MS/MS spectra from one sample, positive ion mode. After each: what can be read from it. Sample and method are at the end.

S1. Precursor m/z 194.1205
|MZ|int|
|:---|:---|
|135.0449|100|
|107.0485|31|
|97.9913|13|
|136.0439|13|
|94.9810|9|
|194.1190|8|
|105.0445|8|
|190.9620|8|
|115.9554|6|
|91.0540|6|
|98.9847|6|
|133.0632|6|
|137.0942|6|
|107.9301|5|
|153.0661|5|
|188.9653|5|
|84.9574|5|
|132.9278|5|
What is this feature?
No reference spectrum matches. No confident formula. RT = 253 s

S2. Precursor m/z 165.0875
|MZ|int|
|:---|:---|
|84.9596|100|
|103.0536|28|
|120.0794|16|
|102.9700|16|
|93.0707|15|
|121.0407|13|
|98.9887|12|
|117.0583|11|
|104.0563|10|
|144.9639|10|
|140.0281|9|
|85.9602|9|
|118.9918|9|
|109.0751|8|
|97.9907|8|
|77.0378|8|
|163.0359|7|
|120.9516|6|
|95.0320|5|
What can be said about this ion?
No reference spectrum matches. No confident formula. By mass alone: 109.0751 C6H9N2+. RT = 161 s

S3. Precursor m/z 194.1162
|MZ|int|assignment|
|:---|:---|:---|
|135.0444|100|C8H7O2+|
|107.0506|36||
|136.0488|30||
|126.0562|8||
|122.0704|7||
|188.9719|7||
|110.9941|7||
|111.0793|6||
|168.9278|5||
|88.9538|5||
|150.8916|5||
|121.0661|5||
|194.1182|5|C11H16NO2+ precursor|
|149.1069|4||
|151.0550|3||
What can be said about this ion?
Tentative composition C11H16NO2+. A better scan would help confirm this. Confidence 0.85. RT = 230 s.
Possible structures (probability): (4-carboxyphenyl)methyl-trimethylazanium, C[N+](C)(C)Cc1ccc(C(=O)O)cc1 as [M]+: 0.11; 2-phenyl-2-(trimethylazaniumyl)acetate, C[N+](C)(C)C(C(=O)[O-])c1ccccc1 as [M+H]+: 0.03; C[N+](C)(C)CC(=O)c1ccc(O)cc1 as [M]+ (in silico): 0.03; other: 0.83

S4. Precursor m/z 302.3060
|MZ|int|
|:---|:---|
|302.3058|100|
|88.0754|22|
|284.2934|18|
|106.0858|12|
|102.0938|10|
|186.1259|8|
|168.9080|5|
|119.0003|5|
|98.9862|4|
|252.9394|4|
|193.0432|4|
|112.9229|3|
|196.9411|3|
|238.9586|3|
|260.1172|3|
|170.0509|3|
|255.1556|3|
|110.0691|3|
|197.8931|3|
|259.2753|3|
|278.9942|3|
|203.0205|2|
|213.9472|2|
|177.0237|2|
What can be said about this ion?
Composition C18H40NO2+; not identified further. RT = 303 s

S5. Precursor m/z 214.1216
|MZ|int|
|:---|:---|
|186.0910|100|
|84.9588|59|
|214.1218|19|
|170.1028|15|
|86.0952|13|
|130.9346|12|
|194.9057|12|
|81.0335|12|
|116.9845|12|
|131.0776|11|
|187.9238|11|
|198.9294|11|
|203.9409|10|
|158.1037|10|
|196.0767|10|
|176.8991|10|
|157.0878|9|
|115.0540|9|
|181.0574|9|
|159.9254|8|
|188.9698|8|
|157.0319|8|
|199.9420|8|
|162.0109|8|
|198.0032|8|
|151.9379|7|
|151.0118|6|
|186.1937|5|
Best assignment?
Composition C14H16NO+; not identified further. A better scan would help confirm this. RT = 174 s

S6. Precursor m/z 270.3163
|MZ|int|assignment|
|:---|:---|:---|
|270.3158|100|C18H40N+ precursor|
|186.2214|32|C12H28N+|
|187.2261|4||
|102.1277|2|C6H16N+|
|184.2064|2|C12H26N+|
|185.2163|1||
|85.1011|1||
|254.2430|1||
Annotation?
Composition C18H40N+; not identified further. A better scan would help confirm this. Confidence 0.97. RT = 322 s

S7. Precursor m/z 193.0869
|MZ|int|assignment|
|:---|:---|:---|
|135.0442|100|C8H7O2+|
|107.0483|59|C7H7O+|
|84.9591|25||
|95.0485|13|C6H7O+|
|138.9174|12||
|136.0463|9||
|172.9585|9||
|94.0289|9||
|105.0706|8|C8H9+|
|131.9298|8||
|188.9223|7||
|177.9107|6||
|107.9615|5||
Which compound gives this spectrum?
Ion C11H13O3+, likely [M+H]+ of C11H12O3; structure open. A better scan would help confirm this. Confidence 0.79. RT = 161 s.
Possible structures for C11H12O3 [M+H]+ (probability): Piperonyl acetone, CC(=O)CCc1ccc2c(c1)OCO2: 0.21; 2,2-dimethyl-4H-1,3-benzodioxine-6-carbaldehyde, CC1(C)OCc2cc(C=O)ccc2O1: 0.07; other: 0.72

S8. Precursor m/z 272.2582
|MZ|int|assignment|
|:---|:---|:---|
|254.2475|100|C16H32NO+|
|272.2591|16|C16H34NO2+ precursor|
|88.0760|14|C4H10NO+|
|158.9256|14||
|255.2491|13||
|140.9154|11||
|86.0598|11|C4H8NO+|
|270.3194|11||
|100.0745|10||
|212.2355|10||
|100.9778|7||
|127.0082|7||
|176.8921|6||
|196.1137|6||
|206.9285|6||
|247.0663|6||
|180.0768|6||
|226.8781|6||
|256.2709|6||
|190.1071|6||
|104.0720|6||
|107.0923|6||
|178.9390|5||
|216.9671|5||
|106.0861|5|C4H12NO2+|
|167.8570|5||
|176.9364|5||
|248.0800|4||
|96.9572|4||
|102.0562|4||
|210.9058|4||
|219.0565|4||
Which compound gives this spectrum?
Ion C16H34NO2+, likely [M+H]+ of C16H33NO2; structure open. Confidence 0.72. RT = 269 s

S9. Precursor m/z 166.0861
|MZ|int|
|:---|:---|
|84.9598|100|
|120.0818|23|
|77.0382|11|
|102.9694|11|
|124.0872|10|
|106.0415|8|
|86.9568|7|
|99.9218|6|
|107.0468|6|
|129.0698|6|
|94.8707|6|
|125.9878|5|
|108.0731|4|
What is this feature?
Composition C9H12NO2+; not identified further. Some main peaks are unassigned, so the spectrum may be mixed. RT = 276 s

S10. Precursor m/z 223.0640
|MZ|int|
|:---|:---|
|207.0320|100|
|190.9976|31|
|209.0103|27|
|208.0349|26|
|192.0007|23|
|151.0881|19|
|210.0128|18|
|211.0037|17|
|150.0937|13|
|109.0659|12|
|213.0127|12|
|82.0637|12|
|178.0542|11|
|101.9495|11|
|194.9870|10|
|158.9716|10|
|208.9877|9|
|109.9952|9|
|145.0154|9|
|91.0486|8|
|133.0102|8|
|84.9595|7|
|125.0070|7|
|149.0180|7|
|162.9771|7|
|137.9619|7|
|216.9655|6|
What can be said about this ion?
Tentative composition C9H19S3+. A better scan would help confirm this. Some main peaks are unassigned, so the spectrum may be mixed. RT = 268 s

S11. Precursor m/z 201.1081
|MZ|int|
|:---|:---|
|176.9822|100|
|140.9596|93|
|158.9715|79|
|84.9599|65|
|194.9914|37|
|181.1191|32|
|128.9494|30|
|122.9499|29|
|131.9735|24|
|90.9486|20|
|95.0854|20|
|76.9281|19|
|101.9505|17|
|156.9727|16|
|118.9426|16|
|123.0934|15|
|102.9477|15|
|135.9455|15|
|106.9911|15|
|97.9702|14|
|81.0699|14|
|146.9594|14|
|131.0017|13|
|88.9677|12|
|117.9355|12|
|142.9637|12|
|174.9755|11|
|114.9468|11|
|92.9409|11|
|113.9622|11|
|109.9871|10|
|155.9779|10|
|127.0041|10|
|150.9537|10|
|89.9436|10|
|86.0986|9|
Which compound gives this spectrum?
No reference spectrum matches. No confident formula. RT = 146 s

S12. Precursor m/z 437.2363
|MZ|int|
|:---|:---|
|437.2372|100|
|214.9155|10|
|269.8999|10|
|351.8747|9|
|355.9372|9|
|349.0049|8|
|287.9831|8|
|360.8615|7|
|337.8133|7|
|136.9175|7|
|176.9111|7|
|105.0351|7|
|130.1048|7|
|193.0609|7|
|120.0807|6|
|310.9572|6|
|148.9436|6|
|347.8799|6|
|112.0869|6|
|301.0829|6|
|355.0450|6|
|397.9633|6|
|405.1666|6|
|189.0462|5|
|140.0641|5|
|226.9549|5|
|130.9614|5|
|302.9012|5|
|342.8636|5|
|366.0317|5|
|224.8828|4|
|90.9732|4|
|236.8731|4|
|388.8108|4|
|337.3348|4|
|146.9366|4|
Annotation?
Composition C19H34N4NaO6+; not identified further. Another ion of the same compound would help confirm this. RT = 151 s

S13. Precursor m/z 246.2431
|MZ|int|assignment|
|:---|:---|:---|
|246.2439|100|C14H32NO2+ precursor|
|88.0755|30|C4H10NO+|
|228.2324|22|C14H30NO+|
|102.0894|10||
|106.0879|9||
|84.9609|7||
|184.2059|6|C12H26N+|
|120.0812|5||
|107.0869|4||
|101.9436|2||
|214.0591|2||
|233.0092|2||
|153.0275|2||
|126.9728|2||
|85.0998|2||
|119.0840|2||
|141.9574|2||
|192.9117|2||
|112.9889|2||
|95.0571|2||
|147.1136|2||
|244.1815|2||
|176.9308|2||
|177.0194|2||
|158.9284|2||
|229.2361|2||
|97.9935|1||
|226.9807|1||
|173.1063|1||
|214.1208|1||
|116.0494|1||
Which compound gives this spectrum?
Composition C14H32NO2+; not identified further. Confidence 0.99. RT = 217 s.
Possible structures (probability): Myristic acid, CCCCCCCCCCCCCC(=O)O as [M+NH4]+: 0.30; 2-[decyl(2-hydroxyethyl)amino]ethanol, CCCCCCCCCCN(CCO)CCO as [M+H]+: 0.12; other: 0.58

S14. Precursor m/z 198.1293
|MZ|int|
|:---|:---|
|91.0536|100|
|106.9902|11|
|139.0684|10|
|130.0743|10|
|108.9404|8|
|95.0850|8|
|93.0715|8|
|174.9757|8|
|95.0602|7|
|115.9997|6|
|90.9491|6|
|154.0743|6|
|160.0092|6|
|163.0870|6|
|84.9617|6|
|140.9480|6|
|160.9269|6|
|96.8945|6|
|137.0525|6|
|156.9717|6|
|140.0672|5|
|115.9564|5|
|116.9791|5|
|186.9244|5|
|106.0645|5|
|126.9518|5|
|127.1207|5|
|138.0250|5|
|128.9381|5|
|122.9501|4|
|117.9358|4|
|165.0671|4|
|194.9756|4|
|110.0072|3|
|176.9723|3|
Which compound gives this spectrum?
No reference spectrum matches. No confident formula. By mass alone: 95.0850 C7H11+. RT = 156 s

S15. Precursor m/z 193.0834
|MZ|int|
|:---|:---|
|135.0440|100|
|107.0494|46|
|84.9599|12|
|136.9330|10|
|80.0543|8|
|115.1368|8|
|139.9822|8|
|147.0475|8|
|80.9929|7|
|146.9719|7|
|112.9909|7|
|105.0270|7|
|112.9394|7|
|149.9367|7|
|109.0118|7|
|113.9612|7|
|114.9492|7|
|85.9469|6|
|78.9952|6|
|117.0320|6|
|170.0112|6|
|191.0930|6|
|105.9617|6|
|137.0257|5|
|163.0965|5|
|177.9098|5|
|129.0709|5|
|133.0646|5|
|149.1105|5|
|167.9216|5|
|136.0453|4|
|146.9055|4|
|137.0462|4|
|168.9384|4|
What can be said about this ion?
Tentative composition C9H14NaO3+. A better scan would help confirm this. RT = 147 s

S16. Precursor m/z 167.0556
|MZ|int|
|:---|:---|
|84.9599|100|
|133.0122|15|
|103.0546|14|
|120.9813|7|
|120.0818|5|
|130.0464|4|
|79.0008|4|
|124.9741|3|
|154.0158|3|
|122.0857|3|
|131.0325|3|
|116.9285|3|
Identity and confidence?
Tentative composition C5H11O6+. A better scan would help confirm this. Some main peaks are unassigned, so the spectrum may be mixed. RT = 175 s

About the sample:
MS platform: maXis
Run type: blank
Method: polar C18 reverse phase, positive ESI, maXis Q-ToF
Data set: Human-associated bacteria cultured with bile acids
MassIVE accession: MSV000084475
